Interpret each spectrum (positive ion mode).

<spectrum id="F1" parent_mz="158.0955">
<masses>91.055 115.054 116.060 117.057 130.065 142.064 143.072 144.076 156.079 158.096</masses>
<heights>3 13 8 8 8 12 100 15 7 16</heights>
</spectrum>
Tentative composition C11H12N+. This scan alone may not settle the call. (p = 0.83). Retention time: 2.5 min.
Fragment ions: m/z 115.054 C9H7+; m/z 130.065 C9H8N+; m/z 142.064 C10H8N+; m/z 143.072 C10H9N+•; m/z 158.096 C11H12N+ precursor

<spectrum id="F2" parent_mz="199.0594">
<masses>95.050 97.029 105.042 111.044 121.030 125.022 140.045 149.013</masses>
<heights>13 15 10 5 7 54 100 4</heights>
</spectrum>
Tentatively Syringic acid, COc1cc(C(=O)O)cc(OC)c1O (C9H10O5, [M+H]+). The call may need more than this one scan. (p = 0.51). Retention time: 2.7 min.
Candidates for C9H10O5 [M+H]+, with the chance of each: 51% Syringic acid, COc1cc(C(=O)O)cc(OC)c1O; 49% something else
Fragment ions: m/z 111.044 C6H7O2+; m/z 125.022 C6H5O3+; m/z 140.045 C7H8O3+•

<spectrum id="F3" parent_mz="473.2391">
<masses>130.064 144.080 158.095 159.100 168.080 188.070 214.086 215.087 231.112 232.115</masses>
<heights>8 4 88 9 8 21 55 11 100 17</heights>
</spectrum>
Low-mass fragments fit 158.095 C11H12N+, 130.064 C9H8N+. Retention time: 2.7 min.

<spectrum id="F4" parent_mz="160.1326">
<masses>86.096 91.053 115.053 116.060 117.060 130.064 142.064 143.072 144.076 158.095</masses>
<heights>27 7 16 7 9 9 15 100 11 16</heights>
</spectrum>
Low-mass fragments fit 86.096 C5H12N+. Commonly read as 86.096 (leucine or isoleucine immonium), though other structures fit. Retention time: 2.1 min.

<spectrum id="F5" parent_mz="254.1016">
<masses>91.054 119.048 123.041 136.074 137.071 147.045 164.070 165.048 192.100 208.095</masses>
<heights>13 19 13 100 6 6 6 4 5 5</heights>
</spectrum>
Tentatively N-Lactoyl-tyrosine (N-Lac-Tyr), CC(O)C(=O)NC(Cc1ccc(O)cc1)C(=O)O (C12H15NO5, [M+H]+). Likely class: Carboxylic acids and derivatives. (p = 0.66). Retention time: 1.6 min.
Candidates for C12H15NO5 [M+H]+, with the chance of each: 66% N-Lactoyl-tyrosine (N-Lac-Tyr), CC(O)C(=O)NC(Cc1ccc(O)cc1)C(=O)O; 34% something else
Fragment ions: m/z 91.054 C7H7+; m/z 119.048 C8H7O+; m/z 136.074 C8H10NO+; m/z 164.070 C9H10NO2+; m/z 192.100 C11H14NO2+; m/z 208.095 C11H14NO3+

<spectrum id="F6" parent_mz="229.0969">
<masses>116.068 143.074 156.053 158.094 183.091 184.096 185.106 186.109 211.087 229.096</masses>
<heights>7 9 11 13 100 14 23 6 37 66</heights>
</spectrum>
Tentative composition C13H13N2O2+. Another ion of the same compound would help confirm this. (p = 0.76). Retention time: 1.5 min.
Fragment ions: m/z 183.091 C12H11N2+; m/z 185.106 C12H13N2+; m/z 229.096 C13H13N2O2+ precursor

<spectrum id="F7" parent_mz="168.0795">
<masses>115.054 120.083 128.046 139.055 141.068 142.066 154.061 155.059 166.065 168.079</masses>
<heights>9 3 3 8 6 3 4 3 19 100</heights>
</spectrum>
Ion formula C12H10N+; adduct and structure open. May be an in-source fragment. Retention time: 1.8 min.

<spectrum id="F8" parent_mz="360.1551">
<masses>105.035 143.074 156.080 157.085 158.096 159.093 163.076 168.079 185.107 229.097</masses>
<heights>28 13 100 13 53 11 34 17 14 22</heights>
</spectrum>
C18H22N3O5+; most likely C18H21N3O5 as [M+H]+. No structure assigned. (p = 0.72). Retention time: 2.6 min.
Fragment ions: m/z 156.080 C11H10N+; m/z 158.096 C11H12N+; m/z 168.079 C12H10N+; m/z 185.107 C12H13N2+; m/z 229.097 C13H13N2O2+

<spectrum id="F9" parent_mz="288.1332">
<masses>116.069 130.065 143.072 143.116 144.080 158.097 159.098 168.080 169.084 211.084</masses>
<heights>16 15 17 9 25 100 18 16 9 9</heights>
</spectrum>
Low-mass fragments fit 144.080 C10H10N+, 130.065 C9H8N+. Commonly read as 130.065 (indole methylene), though other structures fit. Retention time: 1.8 min.

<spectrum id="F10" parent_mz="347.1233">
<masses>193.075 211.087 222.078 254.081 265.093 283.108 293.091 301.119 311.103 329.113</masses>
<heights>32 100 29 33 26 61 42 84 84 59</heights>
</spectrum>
C17H19N2O6+; most likely C17H18N2O6 as [M+H]+. No structure assigned. (p = 0.97). Retention time: 2.8 min.
Candidates for C17H18N2O6 [M+H]+, with the chance of each: 14% O=C(O)c1cc2c([nH]c3ccccc32)c(C(O)CC(O)C(O)CO)n1 (in silico); 86% something else
Fragment ions: m/z 193.075 C13H9N2+; m/z 222.078 C14H10N2O+•; m/z 265.093 C13H15NO5+•; m/z 283.108 C16H15N2O3+; m/z 293.091 C17H13N2O3+; m/z 329.113 C17H17N2O5+

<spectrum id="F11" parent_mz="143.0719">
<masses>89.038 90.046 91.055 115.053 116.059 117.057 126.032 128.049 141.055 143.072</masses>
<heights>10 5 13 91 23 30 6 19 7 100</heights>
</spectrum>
Low-mass fragments fit 128.049 C9H6N+, 115.053 C9H7+, 89.038 C7H5+. Retention time: 1.9 min.

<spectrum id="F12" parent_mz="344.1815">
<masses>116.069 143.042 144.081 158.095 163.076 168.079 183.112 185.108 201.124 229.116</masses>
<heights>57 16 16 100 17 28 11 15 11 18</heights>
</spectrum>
Tentative composition C15H26N3O6+. The call may need more than this one scan. (p = 0.54). Retention time: 1.5 min.
Fragment ions: m/z 116.069 C5H10NO2+; m/z 144.081 C10H10N+; m/z 158.095 C11H12N+; m/z 168.079 C12H10N+; m/z 183.112 C9H15N2O2+

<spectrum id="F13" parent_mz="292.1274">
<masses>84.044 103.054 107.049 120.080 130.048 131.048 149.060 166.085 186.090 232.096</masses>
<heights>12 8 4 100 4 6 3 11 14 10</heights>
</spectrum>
Ranked ion formulas (unconfirmed): C14H18N3O4+, score 0.17. Low-mass fragments fit 120.080 C8H10N+, 103.054 C8H7+, 84.044 C4H6NO+. Commonly read as 120.080 (phenylalanine immonium), though other structures fit. Retention time: 1.5 min.

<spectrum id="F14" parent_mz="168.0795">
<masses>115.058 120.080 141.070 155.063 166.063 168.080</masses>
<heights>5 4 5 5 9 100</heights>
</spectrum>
Ion formula C12H10N+; adduct and structure open. May be an in-source fragment. Retention time: 2.7 min.

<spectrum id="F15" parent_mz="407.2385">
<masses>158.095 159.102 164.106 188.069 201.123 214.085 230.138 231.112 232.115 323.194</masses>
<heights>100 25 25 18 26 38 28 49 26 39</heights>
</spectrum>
Low-mass fragments fit 159.102 C8H15O3+. Retention time: 2.7 min.

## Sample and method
Source given for the study: food fermentation metagenome
Mass spectrometer: maXis
Preparation in this study: Ethanol extraction of fermented liquids; C18 reversed-phase UHPLC, Bruker maXis Impact, positive polarity LC-MS/MS.
Food ontology: plant
Setting: food
Method: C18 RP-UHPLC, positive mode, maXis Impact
Material: Teriyaki_sauce
Extract: ethanol
Study: GFOP - Food - Plate3 fermentedLQ
MassIVE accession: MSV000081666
